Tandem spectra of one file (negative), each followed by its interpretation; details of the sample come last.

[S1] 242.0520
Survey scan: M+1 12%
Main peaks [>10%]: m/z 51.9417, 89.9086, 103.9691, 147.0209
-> Likely inorganic or metal-containing ion. Confidence 0.65. It comes off at 0.8 min. Energy setting: 30.

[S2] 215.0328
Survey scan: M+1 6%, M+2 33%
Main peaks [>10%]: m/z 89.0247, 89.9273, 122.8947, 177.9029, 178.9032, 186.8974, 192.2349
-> Likely inorganic or metal-containing ion. Confidence 0.65. It comes off at 0.8 min. Energy setting: 30.

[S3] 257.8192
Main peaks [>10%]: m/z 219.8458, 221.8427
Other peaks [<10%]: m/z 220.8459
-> Likely inorganic or metal-containing ion. Confidence 0.80. It comes off at 0.8 min. Energy setting: 30.

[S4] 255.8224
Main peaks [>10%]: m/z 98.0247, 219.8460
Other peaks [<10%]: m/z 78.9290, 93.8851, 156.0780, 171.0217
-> Likely inorganic or metal-containing ion. Confidence 0.65. It comes off at 0.8 min. Energy setting: 30.

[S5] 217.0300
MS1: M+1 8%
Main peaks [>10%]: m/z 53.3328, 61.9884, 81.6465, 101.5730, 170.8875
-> Best ion formula, uncertain: C5H12O7P-. What was isolated is the M+2 isotope of that ion. It comes off at 0.8 min. Energy setting: 30.

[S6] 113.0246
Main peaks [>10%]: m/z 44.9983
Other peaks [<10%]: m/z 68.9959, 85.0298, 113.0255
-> Likely formula C5H6O3 ([M-H]-, ion C5H5O3-). Confidence 0.80. The spectrum may be mixed. It comes off at 0.8 min. Energy setting: 30.
Annotated peaks: m/z 44.9983 CHO2- (loss of C4H4O); m/z 85.0298 C4H5O2- (loss of CO); m/z 113.0255 C5H5O3- precursor
Candidates for C5H6O3 [M-H]-, with the chance of each: 0.13 2-oxopent-4-enoate, C=CCC(=O)C(=O)O; 0.06 3-methyl-2-oxobut-3-enoic acid, C=C(C)C(=O)C(=O)O; 0.81 not listed

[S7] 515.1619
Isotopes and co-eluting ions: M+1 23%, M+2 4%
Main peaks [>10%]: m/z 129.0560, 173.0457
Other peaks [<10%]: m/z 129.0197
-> Ranked ion formulas (unconfirmed): C19H31O16- (score 0.82, explains 87%). Assuming C19H31O16-: fragments: 173.0457 C7H9O5-, 129.0560 C6H9O3-. It comes off at 0.8 min. Energy setting: 30.

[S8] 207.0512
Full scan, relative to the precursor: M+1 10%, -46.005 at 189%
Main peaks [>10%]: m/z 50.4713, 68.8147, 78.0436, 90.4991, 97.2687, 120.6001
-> Ion formula C7H11O7-; adduct and structure open. This scan alone may not settle the call. Much of the strong signal is not assigned to this ion. It comes off at 0.8 min. Energy setting: 30.

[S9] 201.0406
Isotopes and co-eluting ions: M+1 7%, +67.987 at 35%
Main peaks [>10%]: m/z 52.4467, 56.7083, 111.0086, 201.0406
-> Ion formula C8H9O6-; adduct and structure open. This scan alone may not settle the call. It comes off at 0.8 min. Energy setting: 30.

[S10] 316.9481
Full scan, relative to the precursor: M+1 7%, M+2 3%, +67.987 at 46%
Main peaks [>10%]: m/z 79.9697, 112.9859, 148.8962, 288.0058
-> Likely inorganic or metal-containing ion. Confidence 0.65. It comes off at 0.8 min. Energy setting: 30.

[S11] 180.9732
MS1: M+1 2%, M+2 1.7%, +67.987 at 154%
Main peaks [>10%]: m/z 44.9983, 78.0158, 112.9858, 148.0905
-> [M-H+HCOONa]- of C2HF3O2, probably Trifluoroacetic acid, O=C(O)C(F)(F)F. Likely class: Carboxylic acids and derivatives. This ion alone may not settle the call. Confidence 0.78. It comes off at 0.9 min. Energy setting: 30.
Annotated peaks: m/z 44.9983 CHO2- (loss of C2F3NaO2); m/z 112.9858 C2F3O2- (loss of CHNaO2)

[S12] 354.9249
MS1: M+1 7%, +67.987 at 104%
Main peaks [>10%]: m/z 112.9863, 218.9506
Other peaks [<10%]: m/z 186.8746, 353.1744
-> Likely inorganic or metal-containing ion. Confidence 0.65. It comes off at 0.9 min. Energy setting: 30.

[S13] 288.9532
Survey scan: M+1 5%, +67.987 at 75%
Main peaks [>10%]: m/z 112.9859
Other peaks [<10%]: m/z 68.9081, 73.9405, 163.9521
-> Likely inorganic or metal-containing ion. Confidence 0.65. It comes off at 0.9 min. Energy setting: 30.

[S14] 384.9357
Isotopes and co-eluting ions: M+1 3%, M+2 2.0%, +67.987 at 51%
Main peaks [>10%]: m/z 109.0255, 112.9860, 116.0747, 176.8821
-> Likely inorganic or metal-containing ion. Confidence 0.65. It comes off at 0.9 min. Energy setting: 30.

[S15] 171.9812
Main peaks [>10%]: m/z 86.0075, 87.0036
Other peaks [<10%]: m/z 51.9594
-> Best ion formula, uncertain: C6H3ClNO3-. Much of the strong signal is not assigned to this ion. It comes off at 0.9 min. Energy setting: 30.

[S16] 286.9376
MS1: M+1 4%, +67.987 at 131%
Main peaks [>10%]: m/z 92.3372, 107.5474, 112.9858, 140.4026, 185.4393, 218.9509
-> Likely inorganic or metal-containing ion. This scan alone may not settle the call. Confidence 0.78. It comes off at 0.9 min. Energy setting: 30.

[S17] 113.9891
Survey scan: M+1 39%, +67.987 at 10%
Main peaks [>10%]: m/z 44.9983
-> Best ion formula, uncertain: C2F3O2-. What was isolated is the M+1 isotope of that ion. It comes off at 0.9 min. Energy setting: 30.

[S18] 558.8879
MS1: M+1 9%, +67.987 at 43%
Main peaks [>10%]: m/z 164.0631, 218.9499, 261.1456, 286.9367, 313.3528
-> Likely inorganic or metal-containing ion. Confidence 0.65. It comes off at 0.9 min. Energy setting: 30.

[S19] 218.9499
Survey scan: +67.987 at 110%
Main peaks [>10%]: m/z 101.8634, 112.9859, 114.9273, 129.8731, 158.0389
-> Likely inorganic or metal-containing ion. Confidence 0.65. It comes off at 0.9 min. Energy setting: 30.

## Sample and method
Mass spectrometer: Thermo Orbitrap Exploris 120
Strain: isolate ER1
Method: negative ion mode
Treatment: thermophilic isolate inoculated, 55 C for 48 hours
Group: thermophile
Material: sterilized milk culture
Sample: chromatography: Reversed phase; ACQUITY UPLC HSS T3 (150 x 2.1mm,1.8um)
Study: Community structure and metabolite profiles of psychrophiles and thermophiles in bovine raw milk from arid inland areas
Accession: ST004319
